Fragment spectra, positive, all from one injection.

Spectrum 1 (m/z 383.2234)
Large [> 50 %]	203.1048
Medium [15–50 %]	205.1288; 221.1129 [C11H18NaO3+]
Small [≤ 15 %]	204.1069; 381.1908; 255.1264; 313.1409 [C17H22NaO4+ loss of C5H10]; 167.1119; 200.2305; 202.1833
Interpretation: Ion formula probably C22H32NaO4+. A better scan would help confirm this. Estimated probability 0.84. RT = 4.3 min

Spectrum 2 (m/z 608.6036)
Large [> 50 %]	590.5864 [C39H76NO2+ loss of H2O]; 264.2682 [C18H34N+]; 236.2364 [C16H30N+]; 591.5902
Medium [15–50 %]	250.2525 [C17H32N+]; 265.2695
Small [≤ 15 %]	572.5812 [C39H74NO+ loss of 2 H2O]; 592.5872; 237.2391; 282.2806 [C18H36NO+]
Interpretation: Ion C39H78NO3+, likely [M+H]+ of C39H77NO3; structure open. Class: Sphingolipids. Estimated probability 0.87. RT = 12.4 min

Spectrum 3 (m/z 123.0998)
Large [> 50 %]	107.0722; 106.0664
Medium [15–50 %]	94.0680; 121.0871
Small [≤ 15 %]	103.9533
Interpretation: Ion C8H12N+, likely [M+H]+ of C8H11N; structure open. What was isolated is the M+1 isotope of that ion. Estimated probability 0.71. RT = 14.2 min

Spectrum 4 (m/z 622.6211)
Large [> 50 %]	264.2689 [C18H34N+]; 604.6029 [C40H78NO2+ loss of H2O]; 605.6098
Medium [15–50 %]	250.2528 [C17H32N+]; 278.2887; 252.2681 [C17H34N+]; 282.2827; 578.3389; 265.2720; 251.2555
Interpretation: Tentatively the lipid Cer 40:1;O2 (C40H79NO3, [M+H]+). Estimated probability 0.59. RT = 14.1 min

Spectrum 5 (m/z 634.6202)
Large [> 50 %]	262.2526 [C18H32N+]; 616.5999 [C41H78NO2+ loss of H2O]
Medium [15–50 %]	617.6043; 263.2558; 598.5900 [C41H76NO+ loss of 2 H2O]
Small [≤ 15 %]	264.2677 [C18H34N+]; 280.2623 [C18H34NO+]; 225.0816; 631.5853; 281.2678
Interpretation: Tentatively the lipid Cer 41:2;O2 (C41H79NO3, [M+H]+). Estimated probability 0.61. RT = 13.0 min

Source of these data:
Source: Cyanobacteria
MS platform: maXis
Preparation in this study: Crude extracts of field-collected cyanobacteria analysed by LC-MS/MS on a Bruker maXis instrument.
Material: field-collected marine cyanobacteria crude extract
Method: maXis LC-MS/MS
Dataset: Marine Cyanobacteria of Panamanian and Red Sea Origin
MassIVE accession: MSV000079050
